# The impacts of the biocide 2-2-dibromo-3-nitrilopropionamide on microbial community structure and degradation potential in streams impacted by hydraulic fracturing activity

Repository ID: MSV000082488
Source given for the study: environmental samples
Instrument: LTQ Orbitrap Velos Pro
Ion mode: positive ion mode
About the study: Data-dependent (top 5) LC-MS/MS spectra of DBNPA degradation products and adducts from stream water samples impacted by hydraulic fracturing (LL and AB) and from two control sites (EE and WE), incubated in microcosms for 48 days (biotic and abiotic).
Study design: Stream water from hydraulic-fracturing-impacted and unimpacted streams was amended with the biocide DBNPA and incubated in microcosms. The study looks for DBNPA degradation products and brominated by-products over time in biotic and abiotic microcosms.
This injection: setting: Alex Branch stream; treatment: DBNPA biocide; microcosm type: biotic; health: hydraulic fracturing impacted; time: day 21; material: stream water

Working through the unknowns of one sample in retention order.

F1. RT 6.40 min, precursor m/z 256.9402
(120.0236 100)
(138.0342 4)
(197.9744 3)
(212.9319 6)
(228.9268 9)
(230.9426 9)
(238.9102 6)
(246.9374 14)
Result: Reads as inorganic or metal-containing ion.

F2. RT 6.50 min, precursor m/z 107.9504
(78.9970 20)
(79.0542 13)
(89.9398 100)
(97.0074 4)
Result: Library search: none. No formula scored well. Mass differences fit H2O to 89.9398.

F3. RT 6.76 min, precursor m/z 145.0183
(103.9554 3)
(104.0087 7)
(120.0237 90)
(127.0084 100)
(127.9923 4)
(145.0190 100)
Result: Probably not a sample metabolite as such: aluminium adduct ion, AlC3H6N2O3+.

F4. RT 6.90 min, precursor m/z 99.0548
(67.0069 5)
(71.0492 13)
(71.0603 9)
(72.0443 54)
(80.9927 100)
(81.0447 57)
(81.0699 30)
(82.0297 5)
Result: C4H7N2O+; most likely C4H6N2O as [M+H]+. No structure assigned.

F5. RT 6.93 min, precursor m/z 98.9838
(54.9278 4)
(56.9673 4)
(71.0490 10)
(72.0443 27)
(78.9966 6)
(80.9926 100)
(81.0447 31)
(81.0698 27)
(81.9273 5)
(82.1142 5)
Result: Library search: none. No formula scored well.

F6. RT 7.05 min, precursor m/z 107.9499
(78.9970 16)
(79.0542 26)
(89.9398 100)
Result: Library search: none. No formula scored well. Mass differences fit H2O to 89.9398.

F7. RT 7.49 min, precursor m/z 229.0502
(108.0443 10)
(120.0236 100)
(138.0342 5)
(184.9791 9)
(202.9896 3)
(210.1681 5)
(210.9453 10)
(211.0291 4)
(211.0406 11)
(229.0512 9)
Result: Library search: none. No formula scored well. Mass differences fit H2O to 211.0406.

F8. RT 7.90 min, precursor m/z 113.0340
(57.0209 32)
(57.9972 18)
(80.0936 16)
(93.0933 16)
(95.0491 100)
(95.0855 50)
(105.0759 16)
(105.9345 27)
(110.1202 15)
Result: Tentative composition C4H5N2O2+. Much of the strong signal is not assigned to this ion.

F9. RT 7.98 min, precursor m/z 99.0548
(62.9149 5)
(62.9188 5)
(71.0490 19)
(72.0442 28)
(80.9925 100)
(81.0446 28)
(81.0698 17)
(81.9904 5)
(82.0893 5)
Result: C4H7N2O+; most likely C4H6N2O as [M+H]+. No structure assigned. Much of the strong signal is not assigned to this ion.

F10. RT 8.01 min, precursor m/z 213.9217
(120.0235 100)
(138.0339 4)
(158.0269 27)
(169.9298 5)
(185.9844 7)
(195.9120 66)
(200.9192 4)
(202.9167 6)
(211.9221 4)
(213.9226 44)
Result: Reads as metal adduct ion.

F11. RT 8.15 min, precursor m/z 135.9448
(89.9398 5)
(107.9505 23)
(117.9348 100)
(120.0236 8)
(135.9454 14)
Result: Reads as inorganic or metal-containing ion.

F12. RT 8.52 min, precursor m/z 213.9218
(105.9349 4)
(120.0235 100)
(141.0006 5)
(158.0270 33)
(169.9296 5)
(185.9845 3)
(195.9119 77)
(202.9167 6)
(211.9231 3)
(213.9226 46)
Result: C5H3Cl3NO2+; most likely C5H2Cl3NO2 as [M+H]+. No structure assigned. Much of the strong signal is not assigned to this ion.

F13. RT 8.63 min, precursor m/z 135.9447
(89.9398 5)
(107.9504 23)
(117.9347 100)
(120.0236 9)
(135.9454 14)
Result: Reads as inorganic or metal-containing ion.

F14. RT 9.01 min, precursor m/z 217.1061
(111.0441 6) "C6H7O2+"
(111.0804 4) "C7H11O+"
(120.0237 27)
(155.0703 100) "C8H11O3+"
(173.0809 44) "C8H13O4+"
(198.9306 9)
(199.0965 46) "C10H15O4+"
Result: Tentative composition C10H17O5+. This spectrum alone may not be enough to confirm it.
Structure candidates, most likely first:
  bis(2-hydroxyethyl) hexanedioate, O=C(CCCCC(=O)OCCO)OCCO as [M+H-H2O]+ 9%
  Lactone G (AA-DEG), O=C1CCCCC(=O)OCCOCCO1 as [M+H]+ 9%
  6-[2-(2-hydroxyethoxy)ethoxy]-6-oxohexanoic acid, O=C(O)CCCCC(=O)OCCOCCO as [M+H-H2O]+ 6%
  none of these 76%

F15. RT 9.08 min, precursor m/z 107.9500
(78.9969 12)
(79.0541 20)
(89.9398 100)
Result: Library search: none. No formula scored well. Mass differences fit H2O to 89.9398.

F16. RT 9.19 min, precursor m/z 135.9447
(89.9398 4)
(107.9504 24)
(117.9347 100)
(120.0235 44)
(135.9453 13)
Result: Reads as inorganic or metal-containing ion.

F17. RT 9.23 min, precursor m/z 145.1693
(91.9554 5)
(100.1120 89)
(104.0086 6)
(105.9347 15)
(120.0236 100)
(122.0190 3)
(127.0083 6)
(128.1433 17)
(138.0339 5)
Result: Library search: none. No formula scored well. Mass differences fit NH3 to 128.1433, C2H7N to 100.1120. By mass alone: 128.1433 C8H18N+, 100.1120 C6H14N+.

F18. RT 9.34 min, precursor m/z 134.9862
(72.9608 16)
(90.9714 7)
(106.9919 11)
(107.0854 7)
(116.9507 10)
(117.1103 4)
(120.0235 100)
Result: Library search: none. No formula scored well. Mass differences fit CO to 106.9919.

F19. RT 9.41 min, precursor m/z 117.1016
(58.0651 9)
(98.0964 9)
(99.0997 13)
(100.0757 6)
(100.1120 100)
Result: C5H13N2O+; most likely C5H12N2O as [M+H]+. No structure assigned. Much of the strong signal is not assigned to this ion.

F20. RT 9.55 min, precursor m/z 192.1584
(156.1384 16) "C9H18NO+"
(174.1488 100) "C9H20NO2+"
(192.1594 38) "C9H22NO3+ (precursor)"
Result: Tentatively Triisopropanolamine, CC(O)CN(CC(C)O)CC(C)O or a related isomer (C9H21NO3, [M+H]+). Class: Organonitrogen compounds.
Structure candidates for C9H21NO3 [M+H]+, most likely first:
  Triisopropanolamine, CC(O)CN(CC(C)O)CC(C)O 26%
  none of these 74%

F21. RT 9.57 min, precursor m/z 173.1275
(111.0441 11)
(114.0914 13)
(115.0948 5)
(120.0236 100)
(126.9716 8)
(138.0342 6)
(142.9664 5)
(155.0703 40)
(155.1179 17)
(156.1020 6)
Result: Tentative composition C8H17N2O2+. Much of the strong signal is not assigned to this ion.

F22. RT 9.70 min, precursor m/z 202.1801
(62.0600 10) "C2H8NO+"
(84.0807 6) "C5H10N+"
(88.0757 3)
(108.0445 3)
(120.0237 18)
(123.1169 18) "C9H15+"
(128.1070 3)
(146.1177 100) "C7H16NO2+"
(184.1697 8) "C11H22NO+"
(202.1804 4) "C11H24NO2+ (precursor)"
Result: Tentatively 4-Hydroxy-1-(2-hydroxyethyl)-2,2,6,6-tetramethylpiperidine, CC1(C)CC(O)CC(C)(C)N1CCO or a related isomer (C11H23NO2, [M+H]+).
Structure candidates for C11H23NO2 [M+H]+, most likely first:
  4-Hydroxy-1-(2-hydroxyethyl)-2,2,6,6-tetramethylpiperidine, CC1(C)CC(O)CC(C)(C)N1CCO 36%
  1-(1-hydroxyethyl)-2,2,6,6-tetramethylpiperidin-4-ol, CC(O)N1C(C)(C)CC(O)CC1(C)C 6%
  1-(2-hydroxyethyl)-2,2,5,5-tetramethylpiperidin-4-ol, CC1(C)CN(CCO)C(C)(C)CC1O 5%
  none of these 53%

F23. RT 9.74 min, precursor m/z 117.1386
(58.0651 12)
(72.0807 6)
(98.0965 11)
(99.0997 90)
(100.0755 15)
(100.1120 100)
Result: C6H17N2+; most likely C6H16N2 as [M+H]+. No structure assigned. Much of the strong signal is not assigned to this ion.

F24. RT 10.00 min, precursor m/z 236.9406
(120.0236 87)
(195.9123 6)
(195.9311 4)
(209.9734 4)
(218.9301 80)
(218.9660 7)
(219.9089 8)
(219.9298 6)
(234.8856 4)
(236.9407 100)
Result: Reads as inorganic or metal-containing ion.

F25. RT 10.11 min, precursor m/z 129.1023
(70.0651 65) "C4H8N+"
(75.0551 13) "C2H7N2O+"
(86.0833 9)
(87.0916 29) "C4H11N2+"
(96.9608 7)
(97.0760 66) "C5H9N2+"
(111.0916 12) "C6H11N2+"
(112.0994 28)
(120.0236 100)
(129.1024 9) "C6H13N2O+ (precursor)"
Result: C6H13N2O+; most likely C6H12N2O as [M+H]+. No structure assigned.

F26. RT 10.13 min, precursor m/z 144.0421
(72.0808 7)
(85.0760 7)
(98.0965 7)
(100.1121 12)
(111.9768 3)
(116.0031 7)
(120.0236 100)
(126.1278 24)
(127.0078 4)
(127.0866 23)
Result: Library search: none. No formula scored well.

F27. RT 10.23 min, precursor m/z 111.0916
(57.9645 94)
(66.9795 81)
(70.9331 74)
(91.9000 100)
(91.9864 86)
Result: Tentative composition C6H11N2+. Much of the strong signal is not assigned to this ion.

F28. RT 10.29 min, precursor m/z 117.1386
(65.9582 7)
(72.0780 7)
(76.0391 10)
(80.9065 6)
(88.9638 6)
(89.9064 6)
(99.0998 17)
(100.0759 7)
(100.1120 100) "C6H14N+"
(104.8820 6)
Result: C6H17N2+; most likely C6H16N2 as [M+H]+. No structure assigned. Class: Organonitrogen compounds. This scan alone may not settle the call.

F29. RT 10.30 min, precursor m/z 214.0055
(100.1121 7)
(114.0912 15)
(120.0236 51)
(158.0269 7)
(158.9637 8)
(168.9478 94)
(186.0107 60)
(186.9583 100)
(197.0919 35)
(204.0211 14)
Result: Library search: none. No formula scored well. Mass differences fit CO to 186.0107, C2H7N to 168.9478.

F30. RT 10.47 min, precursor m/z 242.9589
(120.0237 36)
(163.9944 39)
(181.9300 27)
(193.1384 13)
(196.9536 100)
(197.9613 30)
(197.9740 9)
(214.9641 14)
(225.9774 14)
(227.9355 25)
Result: Probably not a sample metabolite as such: iron adduct ion, FeC7H7O6+.

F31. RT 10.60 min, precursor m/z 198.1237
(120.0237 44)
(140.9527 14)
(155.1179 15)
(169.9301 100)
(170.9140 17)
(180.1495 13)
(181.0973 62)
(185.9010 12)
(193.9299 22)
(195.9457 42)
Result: Tentative composition C9H16N3O2+. Much of the strong signal is not assigned to this ion.

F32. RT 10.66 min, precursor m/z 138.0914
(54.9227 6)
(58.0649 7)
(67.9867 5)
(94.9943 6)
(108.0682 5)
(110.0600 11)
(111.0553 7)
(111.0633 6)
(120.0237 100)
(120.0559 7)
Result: Tentative composition C8H12NO+. Much of the strong signal is not assigned to this ion.

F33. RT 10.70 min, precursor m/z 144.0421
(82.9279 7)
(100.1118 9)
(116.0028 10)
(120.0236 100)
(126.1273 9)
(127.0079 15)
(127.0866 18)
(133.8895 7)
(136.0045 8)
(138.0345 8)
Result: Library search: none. No formula scored well.

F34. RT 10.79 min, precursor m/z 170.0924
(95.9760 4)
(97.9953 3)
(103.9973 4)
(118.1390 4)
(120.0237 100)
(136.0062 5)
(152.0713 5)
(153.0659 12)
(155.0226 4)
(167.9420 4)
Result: Tentative composition C7H12N3O2+. This ion alone may not settle the call. Much of the strong signal is not assigned to this ion.
